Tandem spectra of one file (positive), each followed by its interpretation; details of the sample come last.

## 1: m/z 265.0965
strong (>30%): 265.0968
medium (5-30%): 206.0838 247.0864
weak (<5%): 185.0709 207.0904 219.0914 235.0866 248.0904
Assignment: [M+H]+ of C16H12N2O2, probably Perlolyrine, OCc1ccc(-c2nccc3c2[nH]c2ccccc23)o1. Retention 158 s.
Ranked candidates for C16H12N2O2 [M+H]+: Perlolyrine, OCc1ccc(-c2nccc3c2[nH]c2ccccc23)o1, p=0.74; something else, p=0.26
Peaks: 265.0968 precursor; 247.0864 C16H11N2O+ (H2O lost); 235.0866 C15H11N2O+ (CH2O lost); 219.0914 C15H11N2+ (CH2O2 lost); 207.0904 C14H11N2+ (C2H2O2 lost); 206.0838 C14H10N2+•; 185.0709 C11H9N2O+ (C5H4O lost)

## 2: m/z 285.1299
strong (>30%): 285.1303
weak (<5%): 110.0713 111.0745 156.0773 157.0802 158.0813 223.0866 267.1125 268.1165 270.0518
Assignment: No confident match or formula. Retention 158 s.

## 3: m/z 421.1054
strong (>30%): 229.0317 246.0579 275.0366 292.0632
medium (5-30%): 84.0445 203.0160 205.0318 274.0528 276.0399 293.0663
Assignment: Likely formula C19H20N2O7S ([M+H]+, ion C19H21N2O7S+). Likely class: Carboxylic acids and derivatives. Retention 159 s.
Ranked candidates for C19H20N2O7S [M+H]+: CC1=C(SCC(NC(=O)CCC(N)C(=O)O)C(=O)O)C(=O)c2ccccc2C1=O (in silico), p=0.15; NC(CCC(=O)SCC(N=Cc1cc(O)c2ccccc2c1O)C(=O)O)C(=O)O (in silico), p=0.03; NC(CCC(=O)NC(CSCC1=CC(=O)c2ccccc2C1=O)C(=O)O)C(=O)O (in silico), p=0.03; something else, p=0.79
Peaks: 292.0632 C14H14NO4S+; 275.0366 C14H11O4S+; 274.0528 C14H12NO3S+; 246.0579 C13H12NO2S+; 229.0317 C13H9O2S+; 205.0318 C11H9O2S+; 203.0160 C11H7O2S+; 84.0445 C4H6NO+

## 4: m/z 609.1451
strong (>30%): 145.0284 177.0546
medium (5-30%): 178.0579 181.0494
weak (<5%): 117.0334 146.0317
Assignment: Ion formula probably C27H29O16+. Retention 159 s.
Peaks: 181.0494 C9H9O4+; 177.0546 C10H9O3+; 145.0284 C9H5O2+; 117.0334 C8H5O+

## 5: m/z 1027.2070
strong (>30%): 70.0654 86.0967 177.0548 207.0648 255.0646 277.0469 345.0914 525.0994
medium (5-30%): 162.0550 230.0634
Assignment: Small ions: 86.0967 C5H12N+, 70.0654 C4H8N+. Retention 160 s.

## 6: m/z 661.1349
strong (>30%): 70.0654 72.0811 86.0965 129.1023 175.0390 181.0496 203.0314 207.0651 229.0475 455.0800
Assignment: Small ions: 86.0965 C5H12N+, 72.0811 C4H10N+, 70.0654 C4H8N+. Retention 160 s.

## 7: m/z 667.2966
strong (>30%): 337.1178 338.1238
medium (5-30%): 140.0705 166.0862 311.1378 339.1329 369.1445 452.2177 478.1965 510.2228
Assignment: Likely formula C34H42N4O10 ([M+H]+, ion C34H43N4O10+). Retention 160 s.
Peaks: 510.2228 C27H32N3O7+; 478.1965 C26H28N3O6+; 452.2177 C25H30N3O5+; 369.1445 C20H21N2O5+; 339.1329 C19H19N2O4+; 337.1178 C19H17N2O4+; 311.1378 C18H19N2O3+; 166.0862 C9H12NO2+; 140.0705 C7H10NO2+

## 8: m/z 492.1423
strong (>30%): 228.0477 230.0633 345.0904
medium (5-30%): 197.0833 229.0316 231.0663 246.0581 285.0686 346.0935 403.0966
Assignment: Reads as metal adduct ion. Retention 160 s.

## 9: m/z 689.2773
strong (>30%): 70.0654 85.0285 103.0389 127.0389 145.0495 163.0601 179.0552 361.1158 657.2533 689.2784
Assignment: Ion formula probably C34H42N4NaO10+. This ion alone may not settle the call. Retention 160 s.
Peaks: 689.2784 precursor; 657.2533 C33H38N4NaO9+ (CH4O lost); 163.0601 C6H11O5+; 127.0389 C6H7O3+; 103.0389 C4H7O3+; 85.0285 C4H5O2+; 70.0654 C4H8N+

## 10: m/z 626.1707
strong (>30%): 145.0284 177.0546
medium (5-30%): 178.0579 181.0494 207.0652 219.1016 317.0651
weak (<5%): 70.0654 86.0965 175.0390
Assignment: Likely formula C27H28O16 ([M+NH4]+, ion C27H32NO16+). Retention 161 s.
Peaks: 317.0651 C16H13O7+; 219.1016 C13H15O3+; 207.0652 C11H11O4+; 181.0494 C9H9O4+; 177.0546 C10H9O3+; 175.0390 C10H7O3+; 145.0284 C9H5O2+

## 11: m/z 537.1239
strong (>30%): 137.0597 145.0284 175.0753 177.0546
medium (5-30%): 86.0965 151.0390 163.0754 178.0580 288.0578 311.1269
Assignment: Small ions: 86.0965 C5H12N+. Retention 161 s.

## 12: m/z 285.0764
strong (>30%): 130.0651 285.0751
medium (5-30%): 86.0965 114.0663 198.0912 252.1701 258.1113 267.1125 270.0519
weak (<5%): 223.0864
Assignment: Ion formula probably C16H13O5+. A better scan would help confirm this. Some main peaks are unassigned, so the spectrum may be mixed. Retention 161 s.

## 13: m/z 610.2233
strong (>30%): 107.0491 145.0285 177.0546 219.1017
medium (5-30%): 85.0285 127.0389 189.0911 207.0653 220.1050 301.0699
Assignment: Small ions: 85.0285 C4H5O2+. Retention 162 s.

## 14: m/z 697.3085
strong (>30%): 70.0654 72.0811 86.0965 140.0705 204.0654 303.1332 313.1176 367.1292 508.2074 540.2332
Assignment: Small ions: 86.0965 C5H12N+, 72.0811 C4H10N+, 70.0654 C4H8N+. Retention 162 s.

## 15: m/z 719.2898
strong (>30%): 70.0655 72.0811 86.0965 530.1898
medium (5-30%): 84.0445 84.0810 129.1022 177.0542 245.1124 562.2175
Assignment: Ion formula probably C35H44N4NaO11+. This ion alone may not settle the call. Retention 162 s.
Peaks: 245.1124 C10H17N2O5+; 177.0542 C10H9O3+; 129.1022 C6H13N2O+; 86.0965 C5H12N+; 84.0810 C5H10N+; 84.0445 C4H6NO+; 72.0811 C4H10N+; 70.0655 C4H8N+

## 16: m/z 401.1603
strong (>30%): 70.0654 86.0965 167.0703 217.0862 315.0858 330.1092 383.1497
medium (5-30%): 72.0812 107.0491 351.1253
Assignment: Mass differences fit H2O to 383.1497. Ranked ion formulas (unconfirmed): C23H21N4O3+ 0.61. The first would be C23H20N4O3 as [M+H]+. Assuming C23H21N4O3+: main product ions: 383.1497 C23H19N4O2+, 351.1253 C22H15N4O+, 315.0858 C18H11N4O2+, 217.0862 C13H13O3+, 167.0703 C9H11O3+, 107.0491 C7H7O+, 86.0965 C5H12N+, 72.0812 C4H10N+, 70.0654 C4H8N+. Retention 163 s.

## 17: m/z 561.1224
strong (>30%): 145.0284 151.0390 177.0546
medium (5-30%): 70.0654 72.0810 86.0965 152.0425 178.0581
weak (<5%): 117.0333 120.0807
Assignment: Ion formula probably C26H25O14+. Retention 163 s.
Peaks: 177.0546 C10H9O3+; 151.0390 C8H7O3+; 145.0284 C9H5O2+; 117.0333 C8H5O+

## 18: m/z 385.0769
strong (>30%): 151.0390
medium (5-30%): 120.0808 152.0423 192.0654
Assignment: Small ions: 120.0808 C8H10N+. Ranked ion formulas (unconfirmed): C20H18ClN2O2S+ 0.18. Retention 163 s.

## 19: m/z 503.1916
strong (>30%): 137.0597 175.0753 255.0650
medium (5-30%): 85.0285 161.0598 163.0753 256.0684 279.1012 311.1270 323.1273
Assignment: [M+H-H2O]+ of C26H32O11; a weak lead is Dehydrodiconiferyl alcohol 4-O-beta-D-glucopyranoside, COc1cc(C2Oc3c(OC)cc(C=CCO)cc3C2CO)ccc1OC1OC(CO)C(O)C(O)C1O or something close to it. Retention 163 s.
Ranked candidates for C26H32O11 [M+H-H2O]+: Dehydrodiconiferyl alcohol 4-O-beta-D-glucopyranoside, COc1cc(C2Oc3c(OC)cc(C=CCO)cc3C2CO)ccc1OC1OC(CO)C(O)C(O)C1O, p=0.34; something else, p=0.66
Peaks: 323.1273 C20H19O4+; 311.1270 C19H19O4+; 279.1012 C18H15O3+; 255.0650 C15H11O4+; 175.0753 C11H11O2+; 163.0753 C10H11O2+; 161.0598 C10H9O2+; 137.0597 C8H9O2+; 85.0285 C4H5O2+

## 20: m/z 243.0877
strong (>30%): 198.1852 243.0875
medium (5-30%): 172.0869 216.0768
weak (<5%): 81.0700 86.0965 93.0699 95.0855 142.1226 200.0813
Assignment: [M+H]+ of C12H10N4O2, probably lumichrome, Cc1cc2nc3[nH]c(=O)[nH]c(=O)c3nc2cc1C. Retention 164 s.

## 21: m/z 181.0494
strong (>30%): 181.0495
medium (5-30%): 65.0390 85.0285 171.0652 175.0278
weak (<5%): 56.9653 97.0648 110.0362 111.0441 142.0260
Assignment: [M+H-H2O]+ of C9H10O5; best candidate, uncertain: Syringic acid, COc1cc(C(=O)O)cc(OC)c1O. Retention 165 s.
Ranked candidates for C9H10O5 [M+H-H2O]+: Syringic acid, COc1cc(C(=O)O)cc(OC)c1O, p=0.55; 3-Hydroxy-4,5-dimethoxybenzoic acid, COc1cc(C(=O)O)cc(O)c1OC, p=0.05; something else, p=0.40
Peaks: 181.0495 precursor; 142.0260 C6H6O4+•; 111.0441 C6H7O2+ (C3H2O2 lost); 110.0362 C6H6O2+•; 97.0648 C6H9O+ (C3O3 lost); 85.0285 C4H5O2+ (C5H4O2 lost); 65.0390 C5H5+

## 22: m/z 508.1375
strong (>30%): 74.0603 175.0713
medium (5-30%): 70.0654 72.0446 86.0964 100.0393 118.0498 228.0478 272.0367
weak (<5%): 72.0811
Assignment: Small ions: 118.0498 C4H8NO3+, 100.0393 C4H6NO2+, 86.0964 C5H12N+, 74.0603 C3H8NO+, 72.0446 C3H6NO+, 70.0654 C4H8N+. Retention 166 s.

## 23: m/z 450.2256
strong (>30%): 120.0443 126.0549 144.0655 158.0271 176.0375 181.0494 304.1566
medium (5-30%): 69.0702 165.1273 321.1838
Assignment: Likely formula C19H35N3O7S ([M+H]+, ion C19H36N3O7S+). A better scan would help confirm this. Retention 167 s.
Peaks: 321.1838 C14H29N2O4S+; 304.1566 C14H26NO4S+; 181.0494 C9H9O4+; 176.0375 C6H10NO3S+; 165.1273 C11H17O+; 158.0271 C6H8NO2S+; 144.0655 C6H10NO3+; 126.0549 C6H8NO2+; 120.0443 C7H6NO+; 69.0702 C5H9+

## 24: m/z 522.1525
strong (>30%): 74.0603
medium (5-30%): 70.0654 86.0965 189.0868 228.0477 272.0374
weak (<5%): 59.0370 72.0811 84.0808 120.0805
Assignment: Small ions: 86.0965 C5H12N+, 74.0603 C3H8NO+, 70.0654 C4H8N+. Retention 167 s.

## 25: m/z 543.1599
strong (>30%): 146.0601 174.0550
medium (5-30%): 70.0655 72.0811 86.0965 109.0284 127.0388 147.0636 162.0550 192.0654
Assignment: Small ions: 86.0965 C5H12N+, 72.0811 C4H10N+, 70.0655 C4H8N+. Ranked ion formulas (unconfirmed): C26H27N2O11+ 0.09. Retention 167 s.

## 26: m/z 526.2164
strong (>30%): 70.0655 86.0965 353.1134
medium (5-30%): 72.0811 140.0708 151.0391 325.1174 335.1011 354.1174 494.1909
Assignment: Ion formula probably C27H32N3O8+. Retention 168 s.
Peaks: 494.1909 C26H28N3O7+ (CH4O lost); 353.1134 C19H17N2O5+; 335.1011 C19H15N2O4+; 325.1174 C18H17N2O4+; 151.0391 C8H7O3+; 140.0708 C7H10NO2+; 86.0965 C5H12N+; 72.0811 C4H10N+; 70.0655 C4H8N+

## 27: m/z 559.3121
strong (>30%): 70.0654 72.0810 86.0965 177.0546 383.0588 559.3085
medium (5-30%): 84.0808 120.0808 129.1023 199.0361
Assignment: Ion formula probably C29H43N4O7+. This ion alone may not settle the call. Retention 168 s.
Peaks: 559.3085 precursor; 199.0361 C7H7N2O5+; 177.0546 C10H9O3+; 129.1023 C6H13N2O+; 120.0808 C8H10N+; 86.0965 C5H12N+; 84.0808 C5H10N+; 72.0810 C4H10N+; 70.0654 C4H8N+

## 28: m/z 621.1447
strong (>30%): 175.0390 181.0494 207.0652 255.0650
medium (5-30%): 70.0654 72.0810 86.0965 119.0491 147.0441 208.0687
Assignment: Small ions: 86.0965 C5H12N+, 72.0810 C4H10N+, 70.0654 C4H8N+. Retention 168 s.

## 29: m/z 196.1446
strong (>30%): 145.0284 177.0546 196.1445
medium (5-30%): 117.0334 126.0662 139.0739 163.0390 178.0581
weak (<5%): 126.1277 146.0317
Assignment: Ion formula probably C10H18N3O+. The call may need more than this one scan. Retention 168 s.

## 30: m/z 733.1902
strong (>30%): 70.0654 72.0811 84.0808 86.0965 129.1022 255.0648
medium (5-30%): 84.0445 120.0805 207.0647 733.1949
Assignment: Small ions: 120.0805 C8H10N+, 86.0965 C5H12N+, 84.0808 C5H10N+, 84.0445 C4H6NO+, 72.0811 C4H10N+, 70.0654 C4H8N+. Retention 169 s.

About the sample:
Source: Mus musculus
Mass spectrometer: Q Exactive
Preparation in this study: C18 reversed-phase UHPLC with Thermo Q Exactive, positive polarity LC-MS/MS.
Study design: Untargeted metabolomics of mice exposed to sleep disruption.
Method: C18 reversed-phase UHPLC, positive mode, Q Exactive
Treatment: sleep disruption (group not specified)
Strain: C57BL/6N
Study: ONR MouseStudy
Repository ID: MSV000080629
